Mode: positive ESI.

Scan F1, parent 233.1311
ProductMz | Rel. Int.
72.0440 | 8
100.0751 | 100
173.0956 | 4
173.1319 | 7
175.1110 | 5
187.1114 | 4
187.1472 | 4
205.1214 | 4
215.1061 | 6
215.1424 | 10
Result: Formula candidates: C10H21N2O2S+ (score 0.14, explains 33%). Small ions: 100.0751 C5H10NO+, 72.0440 C3H6NO+. It comes off at 6.4 min.

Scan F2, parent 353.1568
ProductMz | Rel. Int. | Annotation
209.0783 | 3 | C9H14NaO4+
221.1145 | 2 | C11H18NaO3+
235.1301 | 2 | C12H20NaO3+
239.0887 | 5 | C10H16NaO5+
253.1036 | 5 | C11H18NaO5+
293.1343 | 4 | C14H22NaO5+
321.1309 | 5 | 
335.1440 | 5 | 
335.1812 | 3 | 
353.1543 | 100 | C16H26NaO7+ precursor
Result: Ion C16H26NaO7+, likely [M+Na]+ of C16H26O7; structure open. This scan alone may not settle the call. It comes off at 5.7 min.

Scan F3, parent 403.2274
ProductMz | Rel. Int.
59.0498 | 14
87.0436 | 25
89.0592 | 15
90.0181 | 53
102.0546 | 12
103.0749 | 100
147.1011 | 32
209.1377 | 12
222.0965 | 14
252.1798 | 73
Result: Formula candidates: C15H35N2O10+ (score 0.08, explains 75%). Small ions: 147.1011 C7H15O3+, 103.0749 C5H11O2+, 102.0546 C4H8NO2+, 89.0592 C4H9O2+, 87.0436 C4H7O2+. Possible markers: 89.0592 (polyethylene glycol unit). It comes off at 5.5 min.

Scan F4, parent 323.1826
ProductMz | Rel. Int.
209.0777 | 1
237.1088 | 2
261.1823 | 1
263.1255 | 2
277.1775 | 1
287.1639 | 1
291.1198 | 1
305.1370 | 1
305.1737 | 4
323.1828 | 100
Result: Tentative composition C16H28NaO5+. It comes off at 6.1 min.

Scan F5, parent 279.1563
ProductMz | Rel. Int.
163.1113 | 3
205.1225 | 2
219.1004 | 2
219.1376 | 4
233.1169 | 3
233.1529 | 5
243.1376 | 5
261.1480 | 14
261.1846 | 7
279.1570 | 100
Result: Unknown. It comes off at 6.6 min.

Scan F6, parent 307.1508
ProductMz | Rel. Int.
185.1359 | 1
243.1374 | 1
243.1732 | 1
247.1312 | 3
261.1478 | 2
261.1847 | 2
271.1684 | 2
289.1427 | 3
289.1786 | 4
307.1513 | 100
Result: Composition C15H24NaO5+; not identified further. This ion alone may not settle the call. It comes off at 6.1 min.

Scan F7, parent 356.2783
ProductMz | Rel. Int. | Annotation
58.0628 | 2 | 
58.0658 | 8 | C3H8N+
81.0700 | 1 | C6H9+
84.0801 | 1 | C5H10N+
123.1164 | 13 | C9H15+
140.1429 | 10 | C9H18N+
217.1423 | 2 | C11H21O4+
281.1001 | 1 | 
320.1551 | 1 | 
356.2789 | 100 | C20H38NO4+ precursor
Result: Ion C20H38NO4+, likely [M+H]+ of C20H37NO4; structure open. Class: Fatty Acyls. This scan alone may not settle the call. It comes off at 6.5 min.
Possible structures for C20H37NO4 [M+H]+ (probability): COC(=O)CCCCCCCCC(=O)OC1CC(C)(C)NC(C)(C)C1 (in silico), p=0.16 | none of these, p=0.84

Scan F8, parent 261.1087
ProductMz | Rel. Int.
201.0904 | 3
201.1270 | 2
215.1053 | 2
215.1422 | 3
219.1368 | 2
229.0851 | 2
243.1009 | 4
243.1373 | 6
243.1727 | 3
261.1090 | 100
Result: Tentative composition C13H18NaO4+. This scan alone may not settle the call. It comes off at 6.6 min.

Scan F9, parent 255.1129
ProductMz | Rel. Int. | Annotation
72.0440 | 2 | C3H6NO+
88.0212 | 2 | C3H6NS+
100.0752 | 27 | C5H10NO+
116.0524 | 26 | C5H10NS+
219.1371 | 1 | 
237.1471 | 1 | 
255.1134 | 100 | C10H20N2NaO2S+ precursor
Result: Tentatively diethylcarbamothioyl N,N-diethylcarbamate, CCN(CC)C(=O)OC(=S)N(CC)CC (C10H20N2O2S, [M+Na]+). It comes off at 6.4 min.

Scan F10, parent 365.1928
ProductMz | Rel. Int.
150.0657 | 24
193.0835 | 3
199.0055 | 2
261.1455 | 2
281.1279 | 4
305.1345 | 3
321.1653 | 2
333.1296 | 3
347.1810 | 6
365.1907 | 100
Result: Tentative composition C18H30NaO6+. This scan alone may not settle the call. It comes off at 6.4 min.

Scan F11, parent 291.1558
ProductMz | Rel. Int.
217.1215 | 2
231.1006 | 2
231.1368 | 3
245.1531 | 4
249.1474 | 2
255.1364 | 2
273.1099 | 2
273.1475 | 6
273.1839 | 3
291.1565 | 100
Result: Composition C15H24NaO4+; not identified further. This ion alone may not settle the call. It comes off at 5.9 min.

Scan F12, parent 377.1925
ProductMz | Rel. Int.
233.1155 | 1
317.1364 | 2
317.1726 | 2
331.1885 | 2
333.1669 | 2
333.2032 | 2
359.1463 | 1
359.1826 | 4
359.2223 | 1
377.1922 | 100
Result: Precursor loses H2O to 359.1826, CO2 to 333.2032. It comes off at 6.3 min.

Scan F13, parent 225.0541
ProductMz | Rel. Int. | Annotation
151.0749 | 5 | 
153.0694 | 6 | C12H9+
161.1321 | 4 | 
165.0904 | 10 | 
165.1273 | 5 | 
179.1062 | 9 | 
181.0642 | 100 | C13H9O+
207.1008 | 15 | 
207.1372 | 13 | 
225.0548 | 16 | C14H9O3+ precursor
Result: Tentative composition C14H9O3+. It comes off at 5.4 min.
Possible structures (probability): Diphenic acid, O=C(O)c1ccccc1-c1ccccc1C(=O)O as [M+H-H2O]+, p=0.30 | benzo[d][2]benzoxepine-5,7-dione, O=c1oc(=O)c2ccccc2c2ccccc12 as [M+H]+, p=0.07 | none of these, p=0.63

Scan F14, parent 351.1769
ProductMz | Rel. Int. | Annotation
237.1092 | 3 | C11H18NaO4+
247.1303 | 2 | C13H20NaO3+
291.1548 | 5 | C15H24NaO4+
293.1701 | 2 | 
305.1724 | 7 | 
307.1873 | 2 | C16H28NaO4+
319.1502 | 3 | C16H24NaO5+
333.1662 | 3 | C17H26NaO5+
333.2031 | 4 | 
351.1749 | 100 | C17H28NaO6+ precursor
Result: Ion C17H28NaO6+, likely [M+Na]+ of C17H28O6; structure open. This scan alone may not settle the call. It comes off at 6.7 min.

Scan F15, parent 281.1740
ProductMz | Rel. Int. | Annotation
137.0959 | 18 | C9H13O+
217.1580 | 28 | C15H21O+
221.1162 | 28 | C13H17O3+
221.1531 | 21 | C14H21O2+
235.1314 | 31 | C14H19O3+
235.1674 | 16 | 
245.1532 | 48 | C16H21O2+
263.1259 | 34 | 
263.1637 | 100 | C16H23O3+
281.1746 | 96 | C16H25O4+ precursor
Result: Ion C16H25O4+, likely [M+H]+ of C16H24O4; structure open. It comes off at 6.0 min.

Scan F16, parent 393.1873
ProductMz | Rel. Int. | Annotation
223.0934 | 3 | C10H16NaO4+
277.1408 | 2 | C14H22NaO4+
319.1518 | 2 | 
333.1678 | 5 | C19H25O5+
347.1832 | 4 | 
349.1988 | 4 | 
361.1625 | 4 | 
375.1768 | 4 | C19H28NaO6+
375.2162 | 3 | 
393.1882 | 100 | C19H30NaO7+ precursor
Result: Tentative composition C19H30NaO7+. It comes off at 6.3 min.

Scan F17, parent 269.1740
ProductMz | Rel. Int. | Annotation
191.1065 | 67 | C12H15O2+
205.1219 | 66 | C13H17O2+
209.1157 | 77 | C12H17O3+
223.1311 | 71 | C13H19O3+
226.1799 | 64 | 
233.1155 | 79 | 
233.1523 | 100 | C15H21O2+
251.1262 | 83 | 
251.1424 | 72 | 
251.1623 | 66 | C15H23O3+
Result: Ion C15H25O4+, likely [M+H]+ of C15H24O4; structure open. It comes off at 6.0 min.

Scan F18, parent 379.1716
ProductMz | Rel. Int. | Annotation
209.0784 | 3 | C9H14NaO4+
303.1552 | 2 | C16H24NaO4+
319.1505 | 6 | C16H24NaO5+
321.1664 | 3 | C16H26NaO5+
333.1682 | 3 | 
335.1833 | 3 | 
347.1439 | 2 | 
361.1634 | 4 | 
361.1915 | 3 | 
379.1724 | 100 | C18H28NaO7+ precursor
Result: Tentative composition C18H28NaO7+. It comes off at 5.9 min.

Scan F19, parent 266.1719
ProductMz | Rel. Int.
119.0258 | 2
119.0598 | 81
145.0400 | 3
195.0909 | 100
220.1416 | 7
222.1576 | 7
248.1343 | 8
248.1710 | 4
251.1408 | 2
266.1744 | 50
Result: Tentative composition C13H25NNaO3+. This ion alone may not settle the call. It comes off at 6.4 min.

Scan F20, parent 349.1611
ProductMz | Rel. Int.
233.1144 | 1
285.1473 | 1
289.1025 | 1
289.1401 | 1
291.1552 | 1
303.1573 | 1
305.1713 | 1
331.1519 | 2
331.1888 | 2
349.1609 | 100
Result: Ion C17H26NaO6+, likely [M+Na]+ of C17H26O6; structure open. It comes off at 5.5 min.

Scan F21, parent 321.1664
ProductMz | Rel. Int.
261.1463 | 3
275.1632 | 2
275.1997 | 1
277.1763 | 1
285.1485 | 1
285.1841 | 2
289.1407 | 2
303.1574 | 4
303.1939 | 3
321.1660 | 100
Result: Ion C16H26NaO5+, likely [M+Na]+ of C16H26O5; structure open. It comes off at 6.6 min.

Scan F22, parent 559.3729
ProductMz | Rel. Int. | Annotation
523.3463 | 1 | 
541.3616 | 24 | C32H49N2O5+
542.3647 | 3 | 
559.3721 | 100 | C32H51N2O6+ precursor
Result: Tentative composition C32H51N2O6+. It comes off at 6.8 min.
Possible structures for C32H50N2O6 [M+H]+ (probability): CC1CC(C)CC(C)C(O)C(C#N)=CC=CCC(C2CCCC2C(=O)N2CCOCC2)OC(=O)CC(O)C(C)C1, p=0.12 | CC1(C)CC(C(CC(=O)O)NC(=O)CON=C2C=C3CCC4C(CCC5(C)C4CCC5(C)O)C3(C)CC2)CCO1, p=0.04 | none of these, p=0.84

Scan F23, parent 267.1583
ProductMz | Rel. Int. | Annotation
189.1269 | 17 | C13H17O+
203.1421 | 18 | C14H19O+
207.1006 | 30 | C12H15O3+
207.1375 | 19 | C13H19O2+
221.1157 | 29 | C13H17O3+
221.1524 | 18 | C14H21O2+
231.1374 | 33 | C15H19O2+
249.1110 | 33 | 
249.1474 | 63 | C15H21O3+
267.1568 | 100 | C15H23O4+ precursor
Result: Ion C15H23O4+, likely [M+H]+ of C15H22O4; structure open. It comes off at 5.3 min.
Possible structures for C15H22O4 [M+H]+ (probability): CC1=COC2OC3(C)CCC4C(C)CCC1C24OO3, p=0.21 | Deoxyartemisinin, CC1CCC2C(C)C(=O)OC3OC4(C)CCC1C32O4, p=0.03 | none of these, p=0.76

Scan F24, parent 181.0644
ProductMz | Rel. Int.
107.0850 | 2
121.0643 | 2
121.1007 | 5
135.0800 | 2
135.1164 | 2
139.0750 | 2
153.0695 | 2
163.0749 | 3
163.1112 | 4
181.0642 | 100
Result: Composition C13H9O+; not identified further. Possibly formed in the source. It comes off at 5.4 min.

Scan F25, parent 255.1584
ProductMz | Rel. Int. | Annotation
191.1424 | 29 | C13H19O+
195.1012 | 38 | C11H15O3+
209.1166 | 29 | C12H17O3+
209.1525 | 28 | C13H21O2+
219.1373 | 100 | C14H19O2+
227.0701 | 30 | 
227.1058 | 38 | 
237.1115 | 30 | 
237.1463 | 82 | 
255.1563 | 38 | C14H23O4+ precursor
Result: Ion C14H23O4+, likely [M+H]+ of C14H22O4; structure open. It comes off at 6.1 min.

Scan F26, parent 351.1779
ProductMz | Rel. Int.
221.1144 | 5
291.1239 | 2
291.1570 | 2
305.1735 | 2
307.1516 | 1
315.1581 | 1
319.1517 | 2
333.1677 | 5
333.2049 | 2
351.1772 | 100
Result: Precursor loses H2O to 333.1677, CH4O to 319.1517, C2H4O2 to 291.1570. It comes off at 6.0 min.

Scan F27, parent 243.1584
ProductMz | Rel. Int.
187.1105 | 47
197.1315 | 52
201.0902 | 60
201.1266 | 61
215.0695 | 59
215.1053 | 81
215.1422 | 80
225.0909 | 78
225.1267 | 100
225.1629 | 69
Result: Tentative composition C13H23O4+. This ion alone may not settle the call. It comes off at 6.7 min.

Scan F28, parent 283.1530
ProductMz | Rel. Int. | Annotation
205.1215 | 23 | C13H17O2+
219.1372 | 23 | C14H19O2+
223.0935 | 100 | 
223.1308 | 24 | 
223.1685 | 25 | 
247.1320 | 28 | C15H19O3+
247.1681 | 24 | 
265.1414 | 33 | 
265.1777 | 20 | 
283.1493 | 47 | 
Result: Composition C15H23O5+; not identified further. It comes off at 5.9 min.
Possible structures for C15H22O5 [M+H]+ (probability): artemisinin, CC1CCC2C(C)C(=O)OC3OC4(C)CCC1C32OO4, p=0.26 | CC1=C(CCC(=O)O)C(=O)C(CCC(=O)O)C(C)(C)C1, p=0.04 | none of these, p=0.70

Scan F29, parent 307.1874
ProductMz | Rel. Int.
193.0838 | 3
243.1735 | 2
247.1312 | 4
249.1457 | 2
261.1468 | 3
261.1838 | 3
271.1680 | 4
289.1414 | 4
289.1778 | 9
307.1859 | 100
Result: Tentative composition C16H28NaO4+. This ion alone may not settle the call. It comes off at 6.6 min.

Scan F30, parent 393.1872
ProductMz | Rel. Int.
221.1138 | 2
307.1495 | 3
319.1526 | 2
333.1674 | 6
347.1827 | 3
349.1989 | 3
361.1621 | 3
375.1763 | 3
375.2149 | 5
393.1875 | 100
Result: Tentative composition C19H30NaO7+. It comes off at 6.8 min.

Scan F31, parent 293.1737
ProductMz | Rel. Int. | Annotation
205.1558 | 3 | 
233.1167 | 2 | C14H17O3+
233.1526 | 2 | C15H21O2+
247.1326 | 2 | C15H19O3+
247.1681 | 3 | C16H23O2+
257.1527 | 2 | C17H21O2+
275.1294 | 2 | 
275.1633 | 8 | C17H23O3+
275.1997 | 4 | 
293.1726 | 100 | C17H25O4+ precursor
Result: Tentative composition C17H25O4+. This ion alone may not settle the call. It comes off at 6.8 min.

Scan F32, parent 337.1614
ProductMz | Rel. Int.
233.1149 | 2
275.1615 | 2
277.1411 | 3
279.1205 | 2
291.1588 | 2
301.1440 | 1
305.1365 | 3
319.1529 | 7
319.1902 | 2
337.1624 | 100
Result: Tentative composition C16H26NaO6+. This ion alone may not settle the call. It comes off at 5.5 min.

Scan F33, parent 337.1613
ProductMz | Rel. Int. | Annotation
179.0678 | 1 | C8H12NaO3+
193.0839 | 2 | 
237.1099 | 1 | 
239.0886 | 1 | C10H16NaO5+
277.1409 | 3 | C14H22NaO4+
291.1567 | 2 | 
305.1347 | 2 | C15H22NaO5+
319.1518 | 3 | 
319.1886 | 2 | 
337.1616 | 100 | C16H26NaO6+ precursor
Result: Tentative composition C16H26NaO6+. This ion alone may not settle the call. It comes off at 6.0 min.

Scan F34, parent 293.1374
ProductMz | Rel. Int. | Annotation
101.0593 | 12 | C5H9O2+
179.0680 | 2 | 
229.1577 | 2 | 
233.1158 | 3 | C14H17O3+
247.1319 | 3 | C15H19O3+
247.1687 | 3 | 
257.1532 | 2 | 
275.1269 | 3 | C16H19O4+
275.1637 | 5 | 
293.1358 | 100 | C16H21O5+ precursor
Result: Tentative composition C16H21O5+. This scan alone may not settle the call. It comes off at 5.6 min.

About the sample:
Source given for the study: environmental samples
Acquired on: LTQ Orbitrap Elite
Latitude and longitude as deposited: 32.87 N, 117.25 W
Method: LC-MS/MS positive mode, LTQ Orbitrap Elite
Material: aerosol
Setting: coastal air
Study: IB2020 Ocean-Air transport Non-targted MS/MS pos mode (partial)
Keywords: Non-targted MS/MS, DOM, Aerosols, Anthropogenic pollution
